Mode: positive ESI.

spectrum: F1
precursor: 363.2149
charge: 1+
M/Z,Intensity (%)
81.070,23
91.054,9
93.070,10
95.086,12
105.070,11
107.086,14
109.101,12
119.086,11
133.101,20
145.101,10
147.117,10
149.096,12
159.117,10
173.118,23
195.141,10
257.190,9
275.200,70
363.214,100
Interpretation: Ion C19H32NaO5+, likely [M+Na]+ of C19H32O5; structure open. A better scan would help confirm this. (p = 0.81). Eluted at 273 s.
Peak assignments: 363.214 = C19H32NaO5+ (precursor); 275.200 = C18H27O2+ (CH5NaO3 lost); 257.190 = C18H25O+; 173.118 = C9H17O3+; 159.117 = C12H15+; 149.096 = C10H13O+; 147.117 = C11H15+; 145.101 = C11H13+; 133.101 = C10H13+; 119.086 = C9H11+; 109.101 = C8H13+; 107.086 = C8H11+; 105.070 = C8H9+; 95.086 = C7H11+; 93.070 = C7H9+; 91.054 = C7H7+; 81.070 = C6H9+

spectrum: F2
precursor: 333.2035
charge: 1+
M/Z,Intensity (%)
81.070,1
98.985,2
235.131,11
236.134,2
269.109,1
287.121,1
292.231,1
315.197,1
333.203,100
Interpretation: Ion C18H30NaO4+, likely [M+Na]+ of C18H30O4; structure open. (p = 0.81). Eluted at 277 s.
Ranked candidates for C18H30O4 [M+Na]+: 12-[(Z)-1-hydroxyhex-3-enoxy]dodeca-9,11-dienoic acid, CCC=CCC(O)OC=CC=CCCCCCCCC(=O)O 0.18; other 0.82
Peak assignments: 333.203 = C18H30NaO4+ (precursor); 235.131 = C12H20NaO3+ (C6H10O lost); 81.070 = C6H9+

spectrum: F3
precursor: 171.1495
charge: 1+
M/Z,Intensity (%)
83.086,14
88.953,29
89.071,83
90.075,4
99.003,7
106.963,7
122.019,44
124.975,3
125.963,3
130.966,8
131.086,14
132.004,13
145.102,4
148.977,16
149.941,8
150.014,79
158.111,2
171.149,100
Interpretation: Ion formula probably C9H19N2O+. The call may need more than this one scan. Eluted at 274 s.

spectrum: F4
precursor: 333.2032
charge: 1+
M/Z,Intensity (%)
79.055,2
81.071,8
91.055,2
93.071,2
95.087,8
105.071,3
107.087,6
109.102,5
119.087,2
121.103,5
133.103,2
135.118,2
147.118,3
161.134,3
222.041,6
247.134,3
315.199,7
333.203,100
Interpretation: Ion formula probably C18H30NaO4+. A better scan would help confirm this. Eluted at 272 s.

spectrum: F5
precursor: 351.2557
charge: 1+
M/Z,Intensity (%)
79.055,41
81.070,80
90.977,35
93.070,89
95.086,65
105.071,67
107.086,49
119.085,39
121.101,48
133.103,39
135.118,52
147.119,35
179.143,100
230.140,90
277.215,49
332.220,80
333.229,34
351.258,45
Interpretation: By mass alone: 119.085 C9H11+, 107.086 C8H11+, 95.086 C7H11+, 93.070 C7H9+, 81.070 C6H9+. No confident formula. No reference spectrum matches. Eluted at 274 s.

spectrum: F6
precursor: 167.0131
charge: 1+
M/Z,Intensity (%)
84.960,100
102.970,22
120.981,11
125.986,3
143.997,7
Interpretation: Reads as inorganic or metal-containing ion. (p = 0.80). Eluted at 272 s.

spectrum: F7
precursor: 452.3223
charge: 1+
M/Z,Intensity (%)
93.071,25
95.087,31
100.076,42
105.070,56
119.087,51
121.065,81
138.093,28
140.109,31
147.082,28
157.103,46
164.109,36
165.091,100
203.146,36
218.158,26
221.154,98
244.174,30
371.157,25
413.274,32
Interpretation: By mass alone: 121.065 C8H9O+, 105.070 C8H9+, 100.076 C5H10NO+. No confident formula. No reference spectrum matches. Eluted at 269 s.

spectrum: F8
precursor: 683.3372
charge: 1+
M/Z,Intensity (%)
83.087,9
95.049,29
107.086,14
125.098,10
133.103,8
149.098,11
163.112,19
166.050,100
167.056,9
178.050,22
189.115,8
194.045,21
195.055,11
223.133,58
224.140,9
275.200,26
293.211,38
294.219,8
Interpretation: By mass alone: 163.112 C11H15O+, 107.086 C8H11+, 95.049 C6H7O+. No confident formula. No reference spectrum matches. Eluted at 271 s.

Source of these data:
Sample origin: Zea mays
Instrument: Q-Exactive
Preparation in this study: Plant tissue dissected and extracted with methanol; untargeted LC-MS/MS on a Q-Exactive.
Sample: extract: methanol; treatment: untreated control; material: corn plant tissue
Dataset: Corn-Bacillus Interaction V
Repository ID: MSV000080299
